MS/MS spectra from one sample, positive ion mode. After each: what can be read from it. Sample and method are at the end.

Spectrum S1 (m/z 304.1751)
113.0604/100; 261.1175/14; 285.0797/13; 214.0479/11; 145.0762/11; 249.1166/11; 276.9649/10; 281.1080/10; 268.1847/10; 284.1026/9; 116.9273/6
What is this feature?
[M+NH4]+ of C14H22O6; best candidate, uncertain: C=C(C)C(=O)OCCOCCOCCOC(=O)C(=C)C. Estimated probability 0.65. tR 4.6 min.
Peak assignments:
  m/z 113.0604 C6H9O2+ (C8H17NO4 lost)

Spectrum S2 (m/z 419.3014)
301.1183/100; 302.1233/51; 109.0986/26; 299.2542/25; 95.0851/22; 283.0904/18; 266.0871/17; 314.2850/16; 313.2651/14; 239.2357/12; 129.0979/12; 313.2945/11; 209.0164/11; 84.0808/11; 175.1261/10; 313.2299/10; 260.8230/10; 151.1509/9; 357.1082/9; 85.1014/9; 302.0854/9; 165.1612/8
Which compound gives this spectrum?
Mass differences fit C6H12O6 to 239.2357. By mass alone: 85.1014 C6H13+, 84.0808 C5H10N+. tR 8.3 min.

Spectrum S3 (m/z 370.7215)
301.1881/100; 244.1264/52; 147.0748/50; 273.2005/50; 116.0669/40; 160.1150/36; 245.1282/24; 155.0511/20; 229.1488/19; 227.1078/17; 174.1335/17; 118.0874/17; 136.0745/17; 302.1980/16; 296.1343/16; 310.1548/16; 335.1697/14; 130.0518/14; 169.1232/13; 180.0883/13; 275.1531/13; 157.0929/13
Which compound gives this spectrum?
By mass alone: 147.0748 C5H11N2O3+, 118.0874 C5H12NO2+. tR 3.8 min.

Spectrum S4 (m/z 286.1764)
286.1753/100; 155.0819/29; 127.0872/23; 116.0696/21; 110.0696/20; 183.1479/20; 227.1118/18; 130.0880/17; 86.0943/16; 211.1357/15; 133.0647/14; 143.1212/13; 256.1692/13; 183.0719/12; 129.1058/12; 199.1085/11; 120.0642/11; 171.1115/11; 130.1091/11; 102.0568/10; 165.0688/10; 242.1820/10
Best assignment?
Ion C13H24N3O4+, likely [M+H]+ of C13H23N3O4; structure open. This scan alone may not settle the call. Estimated probability 0.80. tR 1.8 min.
Structure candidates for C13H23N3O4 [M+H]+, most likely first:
  17% CC(C)CC(N)C(=O)NCC(=O)N1CCCC1C(=O)O
  9% Ile-Gly-Pro, CCC(C)C(N)C(=O)NCC(=O)N1CCCC1C(=O)O
  6% Gly-Leu-Pro, CC(C)CC(NC(=O)CN)C(=O)N1CCCC1C(=O)O
  4% Gly-Ile-Pro, CCC(C)C(NC(=O)CN)C(=O)N1CCCC1C(=O)O
  64% none of these
Peak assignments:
  m/z 110.0696 C5H8N3+ (C8H16O4 lost)
  m/z 116.0696 C5H10NO2+ (C8H14N2O2 lost)
  m/z 120.0642 C4H10NO3+ (C9H14N2O lost)
  m/z 127.0872 C6H11N2O+ (C7H13NO3 lost)
  m/z 133.0647 C9H9O+ (C4H15N3O3 lost)
  m/z 155.0819 C7H11N2O2+ (C6H13NO2 lost)
  m/z 171.1115 C8H15N2O2+ (C5H9NO2 lost)
  m/z 183.1479 C10H19N2O+ (C3H5NO3 lost)
  m/z 199.1085 C9H15N2O3+ (C4H9NO lost)
  m/z 286.1753 C13H24N3O4+ precursor

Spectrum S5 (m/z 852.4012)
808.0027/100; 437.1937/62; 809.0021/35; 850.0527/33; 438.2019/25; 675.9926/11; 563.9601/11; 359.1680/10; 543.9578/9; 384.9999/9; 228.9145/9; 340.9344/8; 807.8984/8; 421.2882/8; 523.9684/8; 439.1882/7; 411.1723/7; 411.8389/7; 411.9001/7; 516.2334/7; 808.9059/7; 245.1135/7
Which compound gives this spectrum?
Tentative composition C48H60NaO12+. What was isolated is the M+1 isotope of that ion. tR 5.3 min.

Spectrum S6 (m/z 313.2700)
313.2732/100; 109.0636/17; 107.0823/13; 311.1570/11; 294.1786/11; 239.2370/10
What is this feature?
Tentative composition C19H37O3+. This scan alone may not settle the call. tR 9.1 min.

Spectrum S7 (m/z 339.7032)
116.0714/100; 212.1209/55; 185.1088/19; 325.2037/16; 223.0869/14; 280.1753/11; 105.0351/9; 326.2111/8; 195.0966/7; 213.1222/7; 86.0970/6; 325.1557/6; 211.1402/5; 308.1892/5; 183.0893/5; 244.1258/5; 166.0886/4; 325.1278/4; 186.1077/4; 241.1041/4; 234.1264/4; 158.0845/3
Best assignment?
By mass alone: 116.0714 C5H10NO2+, 86.0970 C5H12N+. tR 3.7 min.

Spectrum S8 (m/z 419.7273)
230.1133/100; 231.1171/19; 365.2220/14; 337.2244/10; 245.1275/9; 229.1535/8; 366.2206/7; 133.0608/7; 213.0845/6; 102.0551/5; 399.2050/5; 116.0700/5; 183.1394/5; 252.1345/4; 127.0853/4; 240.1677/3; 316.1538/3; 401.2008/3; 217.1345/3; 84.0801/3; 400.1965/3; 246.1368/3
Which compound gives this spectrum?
By mass alone: 116.0700 C5H10NO2+, 102.0551 C4H8NO2+. tR 3.1 min.

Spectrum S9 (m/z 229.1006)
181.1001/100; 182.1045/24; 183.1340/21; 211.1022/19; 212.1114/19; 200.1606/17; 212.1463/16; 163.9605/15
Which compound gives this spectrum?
The ion is C10H17N2O2S+. This scan alone may not settle the call. tR 4.7 min.

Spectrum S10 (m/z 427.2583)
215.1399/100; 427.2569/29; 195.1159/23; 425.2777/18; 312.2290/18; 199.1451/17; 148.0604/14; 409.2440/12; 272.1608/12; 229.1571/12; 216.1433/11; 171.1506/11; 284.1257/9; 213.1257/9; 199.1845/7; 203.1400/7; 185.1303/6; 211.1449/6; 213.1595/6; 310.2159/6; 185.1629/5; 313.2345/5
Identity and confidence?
Tentative composition C20H35N4O6+. Estimated probability 0.63. tR 2.6 min.
Peak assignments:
  m/z 148.0604 C5H10NO4+
  m/z 171.1506 C9H19N2O+
  m/z 185.1629 C10H21N2O+
  m/z 195.1159 C15H15+
  m/z 199.1451 C10H19N2O2+
  m/z 203.1400 C9H19N2O3+
  m/z 211.1449 C11H19N2O2+
  m/z 213.1595 C11H21N2O2+
  m/z 215.1399 C10H19N2O3+
  m/z 272.1608 C12H22N3O4+ (C8H13NO2 lost)
  m/z 312.2290 C16H30N3O3+ (C4H5NO3 lost)
  m/z 409.2440 C20H33N4O5+ (H2O lost)
  m/z 427.2569 C20H35N4O6+ precursor

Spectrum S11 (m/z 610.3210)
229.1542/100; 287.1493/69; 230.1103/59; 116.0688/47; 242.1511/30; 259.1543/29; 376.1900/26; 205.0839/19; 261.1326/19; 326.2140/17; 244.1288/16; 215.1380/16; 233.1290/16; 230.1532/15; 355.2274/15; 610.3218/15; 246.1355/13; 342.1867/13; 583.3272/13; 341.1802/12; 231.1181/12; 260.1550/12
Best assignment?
By mass alone: 116.0688 C5H10NO2+. tR 3.5 min.

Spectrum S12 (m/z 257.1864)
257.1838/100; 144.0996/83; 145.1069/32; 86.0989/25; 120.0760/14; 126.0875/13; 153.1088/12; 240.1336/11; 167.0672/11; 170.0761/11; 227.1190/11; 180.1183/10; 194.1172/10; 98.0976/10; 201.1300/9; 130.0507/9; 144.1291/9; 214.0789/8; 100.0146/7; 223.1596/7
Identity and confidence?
Tentative composition C13H25N2O3+. This scan alone may not settle the call. Some main peaks are unassigned, so the spectrum may be mixed. tR 2.5 min.

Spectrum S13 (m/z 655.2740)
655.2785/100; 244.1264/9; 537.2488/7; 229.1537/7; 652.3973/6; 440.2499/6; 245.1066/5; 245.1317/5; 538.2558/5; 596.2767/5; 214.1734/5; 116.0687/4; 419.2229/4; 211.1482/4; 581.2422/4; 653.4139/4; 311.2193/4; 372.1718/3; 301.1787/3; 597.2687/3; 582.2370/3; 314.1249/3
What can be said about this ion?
By mass alone: 116.0687 C5H10NO2+. tR 4.6 min.

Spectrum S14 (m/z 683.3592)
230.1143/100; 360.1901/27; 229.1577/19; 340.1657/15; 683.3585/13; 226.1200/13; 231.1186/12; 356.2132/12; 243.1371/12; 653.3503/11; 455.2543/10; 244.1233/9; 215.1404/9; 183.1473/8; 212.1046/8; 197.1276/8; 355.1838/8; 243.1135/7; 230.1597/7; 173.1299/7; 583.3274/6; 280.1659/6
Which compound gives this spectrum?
Mass differences fit CH2O to 653.3503. tR 3.8 min.

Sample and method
Source: Staphylococcus epidermidis
MS platform: maXis
Preparation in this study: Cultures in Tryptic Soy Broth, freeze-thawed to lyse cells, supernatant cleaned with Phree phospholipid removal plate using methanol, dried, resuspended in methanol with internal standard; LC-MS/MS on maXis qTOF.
This injection: material: bacterial culture supernatant extract; setting: healthy human skin isolate; medium: Tryptic Soy Broth; extract: methanol
Data set: Staphylococcus healthy skin isolates
Repository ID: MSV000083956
